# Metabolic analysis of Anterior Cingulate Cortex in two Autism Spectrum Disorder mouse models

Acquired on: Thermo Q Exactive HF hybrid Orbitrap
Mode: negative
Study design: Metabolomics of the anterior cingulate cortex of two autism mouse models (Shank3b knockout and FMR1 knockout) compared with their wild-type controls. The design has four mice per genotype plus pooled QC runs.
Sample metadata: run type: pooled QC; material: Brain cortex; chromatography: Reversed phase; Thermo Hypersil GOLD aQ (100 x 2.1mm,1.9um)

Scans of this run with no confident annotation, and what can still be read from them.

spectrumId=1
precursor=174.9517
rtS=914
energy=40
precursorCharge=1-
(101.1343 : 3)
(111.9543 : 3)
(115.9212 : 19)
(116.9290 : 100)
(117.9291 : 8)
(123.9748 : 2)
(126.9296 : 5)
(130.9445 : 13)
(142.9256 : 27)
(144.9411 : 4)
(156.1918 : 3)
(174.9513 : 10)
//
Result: Likely inorganic or metal-containing ion.

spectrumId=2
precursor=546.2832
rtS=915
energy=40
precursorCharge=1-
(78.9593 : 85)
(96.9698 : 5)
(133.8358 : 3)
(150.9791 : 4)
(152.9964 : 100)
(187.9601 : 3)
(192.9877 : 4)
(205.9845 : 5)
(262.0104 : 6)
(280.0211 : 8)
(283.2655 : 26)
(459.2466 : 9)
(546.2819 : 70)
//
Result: Probably LPS 18:0, C24H48NO9P, as [M+Na-2H]-. This ion alone may not settle the call.
Peaks: 78.9593 = O3P- | 96.9698 = H2O4P- | 150.9791 = CH5NaO5P- | 205.9845 = C3H6NNaO6P- | 262.0104 = C6H10NNaO7P- | 280.0211 = C6H12NNaO8P- | 283.2655 = C18H35O2- | 546.2819 = precursor

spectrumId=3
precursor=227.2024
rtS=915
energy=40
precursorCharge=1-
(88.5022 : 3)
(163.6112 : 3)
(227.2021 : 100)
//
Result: Ion formula C14H27O2-; adduct and structure open. A better scan would help confirm this.

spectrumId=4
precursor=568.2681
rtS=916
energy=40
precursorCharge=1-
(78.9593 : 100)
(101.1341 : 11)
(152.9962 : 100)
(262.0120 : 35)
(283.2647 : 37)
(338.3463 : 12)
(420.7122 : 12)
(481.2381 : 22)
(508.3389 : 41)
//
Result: Probably LPS 22:6, C28H44NO9P, as [M-H]-.
Peaks: 78.9593 = O3P- | 101.1341 = C7H17- | 152.9962 = C3H6O5P- | 262.0120 = C8H9NO7P- | 283.2647 = C18H35O2- | 481.2381 = C25H38O7P- (C3H5NO2 lost)

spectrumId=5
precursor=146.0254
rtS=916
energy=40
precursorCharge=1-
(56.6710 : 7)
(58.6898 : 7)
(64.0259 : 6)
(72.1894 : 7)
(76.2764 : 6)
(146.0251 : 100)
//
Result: Best ion formula, uncertain: C8H4NO2-. A better scan would help confirm this.

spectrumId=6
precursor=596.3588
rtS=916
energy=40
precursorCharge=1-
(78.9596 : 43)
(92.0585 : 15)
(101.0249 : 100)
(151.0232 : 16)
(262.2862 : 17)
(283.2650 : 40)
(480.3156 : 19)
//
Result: Likely formula C28H56NO10P ([M-H]-, ion C28H55NO10P-). Likely class: Glycerophospholipids.
Structure candidates for C28H56NO10P [M-H]-, most likely first: CCCCCCCCCCCCCCCCCC(=O)OCC(COP(=O)(O)OCCN)OC(=O)CCC(O)OC (in silico), p=0.14 | other, p=0.86
Peaks: 78.9596 = O3P- | 101.0249 = C4H5O3- | 283.2650 = C18H35O2-

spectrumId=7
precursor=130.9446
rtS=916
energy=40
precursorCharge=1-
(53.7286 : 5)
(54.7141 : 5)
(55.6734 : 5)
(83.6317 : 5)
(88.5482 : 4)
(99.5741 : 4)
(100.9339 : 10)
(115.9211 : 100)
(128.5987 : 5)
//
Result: Likely inorganic or metal-containing ion. The spectrum may be mixed.

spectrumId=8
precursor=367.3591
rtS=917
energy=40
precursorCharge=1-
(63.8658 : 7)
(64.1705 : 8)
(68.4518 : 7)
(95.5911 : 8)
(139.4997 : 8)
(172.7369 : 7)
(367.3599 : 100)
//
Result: Best ion formula, uncertain: C24H47O2-. A better scan would help confirm this.

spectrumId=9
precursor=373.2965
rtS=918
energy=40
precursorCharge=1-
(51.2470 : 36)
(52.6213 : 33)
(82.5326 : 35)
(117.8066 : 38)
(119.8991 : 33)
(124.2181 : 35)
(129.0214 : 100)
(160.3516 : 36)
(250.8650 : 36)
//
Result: Best ion formula, uncertain: C21H41O5-. Much of the strong signal is not assigned to this ion.

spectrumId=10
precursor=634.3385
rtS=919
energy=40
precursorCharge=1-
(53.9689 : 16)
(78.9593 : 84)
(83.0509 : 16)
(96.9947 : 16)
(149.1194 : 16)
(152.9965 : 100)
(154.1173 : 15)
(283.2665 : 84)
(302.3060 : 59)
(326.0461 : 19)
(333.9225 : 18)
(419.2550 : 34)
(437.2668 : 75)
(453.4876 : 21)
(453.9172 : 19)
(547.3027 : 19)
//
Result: Best ion formula, uncertain: C30H53NO11P-.

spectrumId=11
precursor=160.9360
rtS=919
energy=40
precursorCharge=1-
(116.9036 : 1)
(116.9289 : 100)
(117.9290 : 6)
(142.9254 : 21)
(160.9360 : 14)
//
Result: Likely inorganic or metal-containing ion.

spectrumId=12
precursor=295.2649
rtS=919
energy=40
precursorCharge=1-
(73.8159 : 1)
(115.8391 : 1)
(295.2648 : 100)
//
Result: Best ion formula, uncertain: C19H35O2-. A better scan would help confirm this.

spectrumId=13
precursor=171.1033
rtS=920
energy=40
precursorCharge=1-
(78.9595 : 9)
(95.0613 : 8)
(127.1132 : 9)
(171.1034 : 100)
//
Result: Ion formula C9H15O3-; adduct and structure open. The spectrum may be mixed.

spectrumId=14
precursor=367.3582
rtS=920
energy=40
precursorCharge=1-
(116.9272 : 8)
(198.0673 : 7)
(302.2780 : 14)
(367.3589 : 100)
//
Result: Best ion formula, uncertain: C24H47O2-. A better scan would help confirm this.

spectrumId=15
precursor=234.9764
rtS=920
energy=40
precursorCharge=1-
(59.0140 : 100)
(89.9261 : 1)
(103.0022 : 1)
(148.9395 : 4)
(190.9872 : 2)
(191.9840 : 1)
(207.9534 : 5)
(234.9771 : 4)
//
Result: Candidate ion formulas, none certain: C6H4ClN2O6- (72% of fragment height). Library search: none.

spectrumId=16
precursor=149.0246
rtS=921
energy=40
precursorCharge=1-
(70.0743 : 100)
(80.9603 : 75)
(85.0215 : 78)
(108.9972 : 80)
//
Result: Best ion formula, uncertain: C8H5O3-. Much of the strong signal is not assigned to this ion.

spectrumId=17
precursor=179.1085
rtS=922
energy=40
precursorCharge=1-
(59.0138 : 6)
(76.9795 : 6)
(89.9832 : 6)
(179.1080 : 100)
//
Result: Best ion formula, uncertain: C11H15O2-.

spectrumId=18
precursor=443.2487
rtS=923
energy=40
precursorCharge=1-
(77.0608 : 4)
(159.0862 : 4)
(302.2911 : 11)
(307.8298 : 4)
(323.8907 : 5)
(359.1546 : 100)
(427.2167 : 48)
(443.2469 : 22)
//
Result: Candidate ion formulas, none certain: C23H39O6S- (66% of fragment height). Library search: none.

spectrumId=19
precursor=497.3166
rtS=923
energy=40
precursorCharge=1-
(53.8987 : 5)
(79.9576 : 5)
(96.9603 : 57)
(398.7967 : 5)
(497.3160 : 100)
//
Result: Best ion formula, uncertain: C24H49O8S-.
Structure candidates for C24H50O8S [M-H]-, most likely first: CCCCCCCCCCCCOCC(C)OCC(C)OCC(C)OCC(C)OS(=O)(=O)O, p=0.30 | CCCCCCCCCCCCCCCCC(COCCOCCOCCO)OS(=O)(=O)O, p=0.04 | CCCCCCC(CCCC)COCC(C)OCC(C)OCC(C)OCC(C)OS(=O)(=O)O, p=0.04 | CCCCCCCCCCCCCCOCCOCCOCCOCC(CC)OS(=O)(=O)O, p=0.03 | CCCCCCCCCCCCCCCCOCCOCCOCCOCCOS(=O)(=O)O, p=0.03 | other, p=0.56
Peaks: 96.9603 = HO4S- | 497.3160 = precursor
